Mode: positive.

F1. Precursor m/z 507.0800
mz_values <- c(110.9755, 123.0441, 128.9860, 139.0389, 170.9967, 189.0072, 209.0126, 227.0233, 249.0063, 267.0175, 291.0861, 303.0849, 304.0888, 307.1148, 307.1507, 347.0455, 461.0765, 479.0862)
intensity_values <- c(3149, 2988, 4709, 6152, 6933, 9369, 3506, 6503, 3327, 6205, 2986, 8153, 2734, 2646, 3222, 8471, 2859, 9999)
Likely metal adduct ion. Confidence 0.75. It comes off at 1.5 min.

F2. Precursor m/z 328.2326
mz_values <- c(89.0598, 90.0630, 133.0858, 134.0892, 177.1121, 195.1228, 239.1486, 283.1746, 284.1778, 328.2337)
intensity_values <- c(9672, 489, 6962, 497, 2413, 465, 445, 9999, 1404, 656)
Tentatively CCOCCOCCOCCOCCOCCOCCO (C14H30O7, [M+NH4]+). Confidence 0.62. It comes off at 1.6 min.
Candidates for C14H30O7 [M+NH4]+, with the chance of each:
  CCOCCOCCOCCOCCOCCOCCO (0.62)
  not listed (0.38)
Assigned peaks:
  m/z 89.0598 C4H9O2+
  m/z 133.0858 C6H13O3+
  m/z 177.1121 C8H17O4+
  m/z 195.1228 C8H19O5+
  m/z 239.1486 C10H23O6+
  m/z 283.1746 C12H27O7+
  m/z 328.2337 precursor

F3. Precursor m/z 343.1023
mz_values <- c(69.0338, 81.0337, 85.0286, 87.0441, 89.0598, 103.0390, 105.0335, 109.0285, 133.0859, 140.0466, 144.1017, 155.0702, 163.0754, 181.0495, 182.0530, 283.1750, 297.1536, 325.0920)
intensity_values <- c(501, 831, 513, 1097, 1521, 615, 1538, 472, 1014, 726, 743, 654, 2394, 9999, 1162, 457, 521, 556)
[M+H-H2O]+ of C15H20O10; a weak lead is COc1cc(C(=O)OCC2OC(O)C(O)C(O)C2O)cc(OC)c1O or something close to it. Confidence 0.54. It comes off at 1.6 min.
Candidates, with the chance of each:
  COc1cc(C(=O)OCC2OC(O)C(O)C(O)C2O)cc(OC)c1O as [M+H-H2O]+ (0.54)
  Benzoic acid + 1O, 2MeO, O-Hex, COc1cc(C(=O)OC2OC(CO)C(O)C(O)C2O)cc(OC)c1O as [M+H-H2O]+ (0.09)
  COc1cc2cc(OC)c1OC1OC(COC2=O)C(O)C(O)C1O as [M+H]+ (0.03)
  not listed (0.34)
Assigned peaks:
  m/z 69.0338 C4H5O+
  m/z 81.0337 C5H5O+
  m/z 85.0286 C4H5O2+
  m/z 87.0441 C4H7O2+
  m/z 89.0598 C4H9O2+
  m/z 103.0390 C4H7O3+
  m/z 105.0335 C7H5O+
  m/z 109.0285 C6H5O2+
  m/z 133.0859 C6H13O3+
  m/z 155.0702 C8H11O3+
  m/z 163.0754 C10H11O2+
  m/z 181.0495 C9H9O4+
  m/z 325.0920 C15H17O8+

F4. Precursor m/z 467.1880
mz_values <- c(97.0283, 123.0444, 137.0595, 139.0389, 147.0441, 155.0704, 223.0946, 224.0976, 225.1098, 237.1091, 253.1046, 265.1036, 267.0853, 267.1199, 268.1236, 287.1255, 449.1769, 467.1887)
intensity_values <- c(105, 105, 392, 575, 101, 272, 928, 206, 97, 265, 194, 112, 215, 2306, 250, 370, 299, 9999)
Ion formula probably C21H32NaO10+. Confidence 0.73. It comes off at 1.6 min.
Assigned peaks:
  m/z 97.0283 C5H5O2+
  m/z 123.0444 C7H7O2+
  m/z 137.0595 C8H9O2+
  m/z 139.0389 C7H7O3+
  m/z 147.0441 C9H7O2+
  m/z 155.0704 C8H11O3+
  m/z 223.0946 C10H16NaO4+
  m/z 225.1098 C10H18NaO4+
  m/z 237.1091 C11H18NaO4+
  m/z 253.1046 C11H18NaO5+
  m/z 265.1036 C12H18NaO5+
  m/z 267.1199 C12H20NaO5+
  m/z 287.1255 C15H20NaO4+
  m/z 449.1769 C21H30NaO9+
  m/z 467.1887 precursor

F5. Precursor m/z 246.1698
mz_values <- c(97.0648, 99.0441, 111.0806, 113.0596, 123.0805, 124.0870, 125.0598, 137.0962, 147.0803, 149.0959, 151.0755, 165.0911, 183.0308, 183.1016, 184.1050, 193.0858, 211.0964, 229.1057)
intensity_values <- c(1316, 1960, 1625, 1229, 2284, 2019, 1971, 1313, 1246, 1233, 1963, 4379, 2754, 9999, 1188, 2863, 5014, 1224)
C12H24NO4+; most likely C12H20O4 as [M+NH4]+. No structure assigned. Confidence 0.79. It comes off at 1.6 min.
Assigned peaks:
  m/z 97.0648 C6H9O+
  m/z 99.0441 C5H7O2+
  m/z 111.0806 C7H11O+
  m/z 113.0596 C6H9O2+
  m/z 125.0598 C7H9O2+
  m/z 137.0962 C9H13O+
  m/z 147.0803 C10H11O+
  m/z 149.0959 C10H13O+
  m/z 151.0755 C9H11O2+
  m/z 165.0911 C10H13O2+
  m/z 183.1016 C10H15O3+

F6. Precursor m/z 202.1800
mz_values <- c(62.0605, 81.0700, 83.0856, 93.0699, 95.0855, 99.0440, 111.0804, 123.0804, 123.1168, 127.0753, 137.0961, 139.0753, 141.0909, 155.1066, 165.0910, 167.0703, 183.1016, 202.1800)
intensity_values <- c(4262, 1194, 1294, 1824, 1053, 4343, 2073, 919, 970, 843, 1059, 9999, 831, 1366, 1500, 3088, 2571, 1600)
Ion formula probably C11H24NO2+. Some main peaks are unassigned, so the spectrum may be mixed. It comes off at 1.6 min.

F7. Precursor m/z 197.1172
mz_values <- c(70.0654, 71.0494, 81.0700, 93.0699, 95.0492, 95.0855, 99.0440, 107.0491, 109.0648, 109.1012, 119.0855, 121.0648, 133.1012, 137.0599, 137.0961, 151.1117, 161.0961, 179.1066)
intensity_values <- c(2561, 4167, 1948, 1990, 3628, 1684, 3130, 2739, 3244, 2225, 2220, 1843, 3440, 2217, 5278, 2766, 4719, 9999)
Precursor loses H2O to 179.1066, 2 H2O to 161.0961, C2H4O2 to 137.0961, CH2O2 + H2O to 133.1012. By mass alone: 133.1012 C10H13+, 119.0855 C9H11+, 109.1012 C8H13+, 95.0855 C7H11+, 93.0699 C7H9+, 81.0700 C6H9+, 71.0494 C4H7O+. No confident formula. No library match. It comes off at 1.6 min.

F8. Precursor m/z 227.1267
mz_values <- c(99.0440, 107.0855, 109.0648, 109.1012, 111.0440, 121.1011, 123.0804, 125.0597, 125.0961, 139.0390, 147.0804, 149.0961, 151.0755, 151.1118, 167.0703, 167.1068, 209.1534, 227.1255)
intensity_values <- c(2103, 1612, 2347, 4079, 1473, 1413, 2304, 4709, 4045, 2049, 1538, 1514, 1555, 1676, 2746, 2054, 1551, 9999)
Precursor loses C2H4O2 to 167.1068. Tentative formulas, best first: C12H19O4+ (96% of fragment height). Under C12H19O4+: fragment formulas: 167.1068 C10H15O2+, 167.0703 C9H11O3+, 151.1118 C10H15O+, 151.0755 C9H11O2+, 149.0961 C10H13O+, 147.0804 C10H11O+, 139.0390 C7H7O3+, 125.0597 C7H9O2+, 111.0440 C6H7O2+, 109.1012 C8H13+, 109.0648 C7H9O+, 107.0855 C8H11+, 99.0440 C5H7O2+. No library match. It comes off at 1.6 min.

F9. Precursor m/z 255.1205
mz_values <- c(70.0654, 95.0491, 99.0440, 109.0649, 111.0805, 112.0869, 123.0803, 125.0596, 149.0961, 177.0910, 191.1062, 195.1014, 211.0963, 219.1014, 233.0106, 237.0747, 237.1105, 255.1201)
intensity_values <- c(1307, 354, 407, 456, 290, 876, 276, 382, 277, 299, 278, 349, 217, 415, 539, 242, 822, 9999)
Precursor loses H2O to 237.1105. By mass alone: 70.0654 C4H8N+. Commonly read as 70.0654 (proline immonium), though other structures fit. No confident formula. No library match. It comes off at 1.6 min.

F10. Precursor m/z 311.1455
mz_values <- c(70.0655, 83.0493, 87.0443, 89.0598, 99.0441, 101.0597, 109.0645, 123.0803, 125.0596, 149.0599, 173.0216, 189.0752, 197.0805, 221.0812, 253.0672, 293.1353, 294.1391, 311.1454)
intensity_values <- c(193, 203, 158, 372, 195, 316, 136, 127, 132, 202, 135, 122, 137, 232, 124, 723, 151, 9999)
Precursor loses H2O to 293.1353. By mass alone: 89.0598 C4H9O2+, 87.0443 C4H7O2+, 70.0655 C4H8N+. Commonly read as 89.0598 (polyethylene glycol unit), 70.0655 (proline immonium), though other structures fit. Tentative formulas, best first: C11H23N2O8+ (82% of fragment height). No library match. It comes off at 1.6 min.

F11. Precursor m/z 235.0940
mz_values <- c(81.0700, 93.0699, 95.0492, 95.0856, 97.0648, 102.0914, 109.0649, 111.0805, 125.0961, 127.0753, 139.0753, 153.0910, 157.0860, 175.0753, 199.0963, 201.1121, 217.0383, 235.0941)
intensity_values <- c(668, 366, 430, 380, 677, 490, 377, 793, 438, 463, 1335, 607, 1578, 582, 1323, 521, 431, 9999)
C11H16NaO4+; most likely C11H16O4 as [M+Na]+. No structure assigned. Confidence 0.80. It comes off at 1.6 min.
Assigned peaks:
  m/z 81.0700 C6H9+
  m/z 93.0699 C7H9+
  m/z 95.0492 C6H7O+
  m/z 95.0856 C7H11+
  m/z 97.0648 C6H9O+
  m/z 109.0649 C7H9O+
  m/z 111.0805 C7H11O+
  m/z 127.0753 C7H11O2+
  m/z 139.0753 C8H11O2+
  m/z 153.0910 C9H13O2+
  m/z 157.0860 C8H13O3+
  m/z 175.0753 C11H11O2+
  m/z 199.0963 C10H15O4+
  m/z 235.0941 precursor

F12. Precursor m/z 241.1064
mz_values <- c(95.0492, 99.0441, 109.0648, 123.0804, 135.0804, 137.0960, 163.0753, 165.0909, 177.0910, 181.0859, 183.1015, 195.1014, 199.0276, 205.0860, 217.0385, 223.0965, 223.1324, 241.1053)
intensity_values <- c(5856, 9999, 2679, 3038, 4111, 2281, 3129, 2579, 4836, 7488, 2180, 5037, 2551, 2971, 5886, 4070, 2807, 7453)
Ion formula C12H17O5+; adduct and structure open. This scan alone may not settle the call. Confidence 0.97. It comes off at 1.6 min.
Assigned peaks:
  m/z 95.0492 C6H7O+
  m/z 99.0441 C5H7O2+
  m/z 109.0648 C7H9O+
  m/z 137.0960 C9H13O+
  m/z 163.0753 C10H11O2+
  m/z 165.0909 C10H13O2+
  m/z 177.0910 C11H13O2+
  m/z 181.0859 C10H13O3+
  m/z 183.1015 C10H15O3+
  m/z 195.1014 C11H15O3+
  m/z 205.0860 C12H13O3+
  m/z 223.0965 C12H15O4+
  m/z 241.1053 precursor

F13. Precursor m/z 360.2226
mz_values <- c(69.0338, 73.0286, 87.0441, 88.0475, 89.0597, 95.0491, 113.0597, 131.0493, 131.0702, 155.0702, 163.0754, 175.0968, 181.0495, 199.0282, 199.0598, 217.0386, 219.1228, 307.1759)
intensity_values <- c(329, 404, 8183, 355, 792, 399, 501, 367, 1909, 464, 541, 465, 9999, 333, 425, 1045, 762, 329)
Ion formula probably C14H34NO9+. Confidence 0.58. It comes off at 1.6 min.
Assigned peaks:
  m/z 73.0286 C3H5O2+
  m/z 87.0441 C4H7O2+
  m/z 89.0597 C4H9O2+
  m/z 113.0597 C6H9O2+
  m/z 131.0702 C6H11O3+
  m/z 155.0702 C8H11O3+
  m/z 163.0754 C10H11O2+
  m/z 175.0968 C8H15O4+
  m/z 181.0495 C9H9O4+

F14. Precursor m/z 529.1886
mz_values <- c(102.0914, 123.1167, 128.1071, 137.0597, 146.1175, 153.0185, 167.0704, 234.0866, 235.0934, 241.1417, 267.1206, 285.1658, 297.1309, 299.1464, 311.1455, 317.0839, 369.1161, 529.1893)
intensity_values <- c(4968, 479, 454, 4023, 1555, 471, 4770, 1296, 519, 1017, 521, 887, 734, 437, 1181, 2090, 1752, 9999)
C22H34NaO13+; most likely C22H34O13 as [M+Na]+. No structure assigned. Confidence 0.98. It comes off at 1.6 min.
Assigned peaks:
  m/z 123.1167 C9H15+
  m/z 137.0597 C8H9O2+
  m/z 153.0185 C7H5O4+
  m/z 167.0704 C9H11O3+
  m/z 234.0866 C11H15NaO4+•
  m/z 235.0934 C11H16NaO4+
  m/z 241.1417 C11H22NaO4+
  m/z 267.1206 C12H20NaO5+
  m/z 285.1658 C13H26NaO5+
  m/z 297.1309 C13H22NaO6+
  m/z 299.1464 C13H24NaO6+
  m/z 311.1455 C14H24NaO6+
  m/z 317.0839 C11H18NaO9+
  m/z 529.1893 precursor

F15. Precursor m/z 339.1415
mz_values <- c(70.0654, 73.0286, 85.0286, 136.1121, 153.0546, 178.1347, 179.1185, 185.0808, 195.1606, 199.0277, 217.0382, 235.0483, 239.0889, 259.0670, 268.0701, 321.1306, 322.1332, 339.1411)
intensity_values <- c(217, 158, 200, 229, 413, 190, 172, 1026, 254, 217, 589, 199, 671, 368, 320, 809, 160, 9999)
Precursor loses H2O to 321.1306. By mass alone: 136.1121 C9H14N+, 85.0286 C4H5O2+, 73.0286 C3H5O2+, 70.0654 C4H8N+. Commonly read as 70.0654 (proline immonium), though other structures fit. No confident formula. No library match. It comes off at 1.6 min.

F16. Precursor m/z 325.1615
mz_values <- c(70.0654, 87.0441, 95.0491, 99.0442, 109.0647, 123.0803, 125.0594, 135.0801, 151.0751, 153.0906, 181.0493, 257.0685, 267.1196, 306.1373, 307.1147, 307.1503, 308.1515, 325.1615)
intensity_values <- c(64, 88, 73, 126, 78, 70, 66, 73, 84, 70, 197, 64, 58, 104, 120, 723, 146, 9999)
Ion formula probably C15H26NaO6+. This scan alone may not settle the call. Confidence 0.79. It comes off at 1.7 min.
Assigned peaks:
  m/z 87.0441 C4H7O2+
  m/z 95.0491 C6H7O+
  m/z 99.0442 C5H7O2+
  m/z 109.0647 C7H9O+
  m/z 125.0594 C7H9O2+
  m/z 151.0751 C9H11O2+
  m/z 153.0906 C9H13O2+
  m/z 267.1196 C12H20NaO5+
  m/z 307.1503 C15H24NaO5+
  m/z 325.1615 precursor

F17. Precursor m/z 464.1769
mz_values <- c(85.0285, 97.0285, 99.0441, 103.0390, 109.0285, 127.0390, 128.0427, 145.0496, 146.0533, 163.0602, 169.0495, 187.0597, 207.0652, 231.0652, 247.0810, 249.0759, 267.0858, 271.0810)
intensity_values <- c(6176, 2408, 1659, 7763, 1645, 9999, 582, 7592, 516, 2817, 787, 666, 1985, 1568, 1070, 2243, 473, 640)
[M+NH4]+ of C19H26O12; a weak lead is COc1cc(OC2OC(COC(=O)CC(C)(O)CC(=O)O)C(O)C(O)C2O)ccc1O or something close to it. Confidence 0.51. It comes off at 1.7 min.
Candidates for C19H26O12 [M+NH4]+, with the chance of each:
  COc1cc(OC2OC(COC(=O)CC(C)(O)CC(=O)O)C(O)C(O)C2O)ccc1O (0.28)
  not listed (0.72)
Assigned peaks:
  m/z 85.0285 C4H5O2+
  m/z 97.0285 C5H5O2+
  m/z 99.0441 C5H7O2+
  m/z 103.0390 C4H7O3+
  m/z 109.0285 C6H5O2+
  m/z 127.0390 C6H7O3+
  m/z 145.0496 C6H9O4+
  m/z 163.0602 C6H11O5+
  m/z 169.0495 C8H9O4+
  m/z 187.0597 C8H11O5+
  m/z 207.0652 C11H11O4+
  m/z 231.0652 C13H11O4+
  m/z 247.0810 C10H15O7+
  m/z 249.0759 C13H13O5+
  m/z 267.0858 C13H15O6+
  m/z 271.0810 C12H15O7+

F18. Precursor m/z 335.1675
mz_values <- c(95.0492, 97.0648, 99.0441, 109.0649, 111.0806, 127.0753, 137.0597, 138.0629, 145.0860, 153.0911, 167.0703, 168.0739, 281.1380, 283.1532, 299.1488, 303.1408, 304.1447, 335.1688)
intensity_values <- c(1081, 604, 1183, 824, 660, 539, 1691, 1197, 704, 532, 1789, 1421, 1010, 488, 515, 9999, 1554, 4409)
Ion formula probably C13H28NaO8+. Confidence 0.51. It comes off at 1.7 min.
Assigned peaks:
  m/z 95.0492 C6H7O+
  m/z 97.0648 C6H9O+
  m/z 99.0441 C5H7O2+
  m/z 109.0649 C7H9O+
  m/z 111.0806 C7H11O+
  m/z 127.0753 C7H11O2+
  m/z 137.0597 C8H9O2+
  m/z 145.0860 C7H13O3+
  m/z 153.0911 C9H13O2+
  m/z 167.0703 C9H11O3+
  m/z 303.1408 C12H24NaO7+
  m/z 335.1688 precursor

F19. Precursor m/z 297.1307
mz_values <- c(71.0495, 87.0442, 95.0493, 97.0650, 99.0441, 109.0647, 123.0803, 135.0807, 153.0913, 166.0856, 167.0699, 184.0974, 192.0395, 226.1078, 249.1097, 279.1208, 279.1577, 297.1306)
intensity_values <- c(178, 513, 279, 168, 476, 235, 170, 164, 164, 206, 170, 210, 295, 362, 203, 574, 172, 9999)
Precursor loses H2O to 279.1208. By mass alone: 87.0442 C4H7O2+, 71.0495 C4H7O+. No confident formula. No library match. It comes off at 1.7 min.

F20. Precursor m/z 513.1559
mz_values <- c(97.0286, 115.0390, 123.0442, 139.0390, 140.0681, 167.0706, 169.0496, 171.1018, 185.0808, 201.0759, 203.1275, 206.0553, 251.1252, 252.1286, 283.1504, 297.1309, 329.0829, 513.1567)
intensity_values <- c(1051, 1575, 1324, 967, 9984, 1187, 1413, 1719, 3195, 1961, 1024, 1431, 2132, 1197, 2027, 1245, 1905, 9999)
C21H30NaO13+; most likely C21H30O13 as [M+Na]+. No structure assigned. Confidence 0.96. It comes off at 1.7 min.
Candidates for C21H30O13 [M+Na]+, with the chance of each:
  COc1cc(CO)cc(OC)c1OC1OC(COC(=O)CC(C)(O)CC(=O)O)C(O)C(O)C1O (in silico) (0.06)
  COc1cc(OC2OC(COC(=O)CC(C)(O)CC(=O)O)C(O)C(O)C2O)cc(OC)c1OC (in silico) (0.04)
  not listed (0.90)
Assigned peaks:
  m/z 97.0286 C5H5O2+
  m/z 115.0390 C5H7O3+
  m/z 123.0442 C7H7O2+
  m/z 139.0390 C7H7O3+
  m/z 167.0706 C9H11O3+
  m/z 169.0496 C8H9O4+
  m/z 171.1018 C9H15O3+
  m/z 185.0808 C9H13O4+
  m/z 201.0759 C9H13O5+
  m/z 203.1275 C10H19O4+
  m/z 206.0553 C9H11NaO4+•
  m/z 251.1252 C12H20NaO4+
  m/z 283.1504 C13H24NaO5+
  m/z 297.1309 C13H22NaO6+
  m/z 329.0829 C12H18NaO9+
  m/z 513.1567 precursor

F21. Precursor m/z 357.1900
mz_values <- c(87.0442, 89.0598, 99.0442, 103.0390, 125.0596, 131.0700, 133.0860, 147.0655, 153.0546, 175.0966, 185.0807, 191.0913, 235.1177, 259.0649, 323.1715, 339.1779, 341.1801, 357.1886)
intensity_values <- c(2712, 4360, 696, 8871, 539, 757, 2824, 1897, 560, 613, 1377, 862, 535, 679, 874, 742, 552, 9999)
Ion formula probably C18H29O7+. Confidence 0.59. It comes off at 1.7 min.
Candidates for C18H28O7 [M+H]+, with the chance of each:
  COc1ccccc1OC1(C)COCCOCCOCCOCCO1 (0.14)
  COc1ccc(OC2(C)COCCOCCOCCOCCO2)cc1 (0.10)
  not listed (0.76)
Assigned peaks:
  m/z 87.0442 C4H7O2+
  m/z 89.0598 C4H9O2+
  m/z 99.0442 C5H7O2+
  m/z 103.0390 C4H7O3+
  m/z 125.0596 C7H9O2+
  m/z 131.0700 C6H11O3+
  m/z 133.0860 C6H13O3+
  m/z 147.0655 C6H11O4+
  m/z 153.0546 C8H9O3+
  m/z 175.0966 C8H15O4+
  m/z 185.0807 C9H13O4+
  m/z 191.0913 C8H15O5+
  m/z 235.1177 C10H19O6+
  m/z 357.1886 precursor

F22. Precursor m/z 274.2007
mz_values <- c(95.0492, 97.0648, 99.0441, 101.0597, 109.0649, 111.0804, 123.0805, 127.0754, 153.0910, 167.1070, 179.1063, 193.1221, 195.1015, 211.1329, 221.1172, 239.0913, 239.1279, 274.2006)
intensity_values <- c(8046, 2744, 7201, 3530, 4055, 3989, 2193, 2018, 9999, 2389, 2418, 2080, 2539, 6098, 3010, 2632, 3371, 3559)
Ion formula C14H28NO4+; adduct and structure open. This scan alone may not settle the call. Confidence 0.92. It comes off at 1.7 min.
Assigned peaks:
  m/z 95.0492 C6H7O+
  m/z 97.0648 C6H9O+
  m/z 99.0441 C5H7O2+
  m/z 101.0597 C5H9O2+
  m/z 109.0649 C7H9O+
  m/z 111.0804 C7H11O+
  m/z 127.0754 C7H11O2+
  m/z 179.1063 C11H15O2+
  m/z 193.1221 C12H17O2+
  m/z 211.1329 C12H19O3+
  m/z 274.2006 precursor

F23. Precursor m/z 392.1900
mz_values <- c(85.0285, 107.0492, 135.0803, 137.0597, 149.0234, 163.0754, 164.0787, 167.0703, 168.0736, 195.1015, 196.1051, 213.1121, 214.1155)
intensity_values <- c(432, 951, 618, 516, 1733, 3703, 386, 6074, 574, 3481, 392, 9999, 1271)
[M+NH4]+ of C17H26O9; a weak lead is Dihydrosyringin, COc1cc(CCCO)cc(OC)c1OC1OC(CO)C(O)C(O)C1O or something close to it. Likely class: Organooxygen compounds. Confidence 0.62. It comes off at 1.7 min.
Candidates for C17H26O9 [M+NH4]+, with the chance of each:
  Dihydrosyringin, COc1cc(CCCO)cc(OC)c1OC1OC(CO)C(O)C(O)C1O (0.62)
  not listed (0.38)
Assigned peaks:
  m/z 85.0285 C4H5O2+
  m/z 107.0492 C7H7O+
  m/z 137.0597 C8H9O2+
  m/z 149.0234 C8H5O3+
  m/z 163.0754 C10H11O2+
  m/z 167.0703 C9H11O3+
  m/z 195.1015 C11H15O3+
  m/z 213.1121 C11H17O4+

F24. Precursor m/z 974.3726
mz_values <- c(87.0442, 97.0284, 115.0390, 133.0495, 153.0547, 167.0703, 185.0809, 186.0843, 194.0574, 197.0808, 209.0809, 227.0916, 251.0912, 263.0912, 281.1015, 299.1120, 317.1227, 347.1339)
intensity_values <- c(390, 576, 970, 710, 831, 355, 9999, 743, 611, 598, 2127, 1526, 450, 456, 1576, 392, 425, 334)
Ion formula probably C40H64NO26+. Confidence 0.67. It comes off at 1.7 min.
Assigned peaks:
  m/z 97.0284 C5H5O2+
  m/z 115.0390 C5H7O3+
  m/z 133.0495 C5H9O4+
  m/z 153.0547 C8H9O3+
  m/z 185.0809 C9H13O4+
  m/z 197.0808 C10H13O4+
  m/z 209.0809 C11H13O4+
  m/z 227.0916 C11H15O5+
  m/z 251.0912 C13H15O5+
  m/z 263.0912 C14H15O5+
  m/z 281.1015 C14H17O6+
  m/z 317.1227 C14H21O8+

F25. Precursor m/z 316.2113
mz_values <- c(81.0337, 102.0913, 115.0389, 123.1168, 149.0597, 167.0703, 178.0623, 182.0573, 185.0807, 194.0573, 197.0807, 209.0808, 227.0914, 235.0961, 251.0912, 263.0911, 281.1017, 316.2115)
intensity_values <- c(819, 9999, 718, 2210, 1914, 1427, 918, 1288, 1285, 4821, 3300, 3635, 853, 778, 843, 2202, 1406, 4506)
C16H30NO5+; most likely C16H29NO5 as [M+H]+. No structure assigned. This scan alone may not settle the call. Confidence 0.91. It comes off at 1.7 min.
Candidates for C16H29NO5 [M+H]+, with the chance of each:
  COC(=O)CCC(=O)OCCN1C(C)(C)CC(O)CC1(C)C (0.40)
  C=C(CC(=O)OC)OOCCN1C(C)(C)CC(O)CC1(C)C (0.04)
  not listed (0.56)
Assigned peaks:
  m/z 81.0337 C5H5O+
  m/z 102.0913 C5H12NO+
  m/z 115.0389 C5H7O3+
  m/z 123.1168 C9H15+
  m/z 149.0597 C9H9O2+
  m/z 167.0703 C9H11O3+
  m/z 185.0807 C9H13O4+
  m/z 316.2115 precursor

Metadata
Organism or sample type: Homo sapiens
Mass spectrometer: Q Exactive
Sample: extract: ethanol-water (9:1); method: C18 reverse phase, positive ESI, Q Exactive; time: day 4; material: arm skin swab
MassIVE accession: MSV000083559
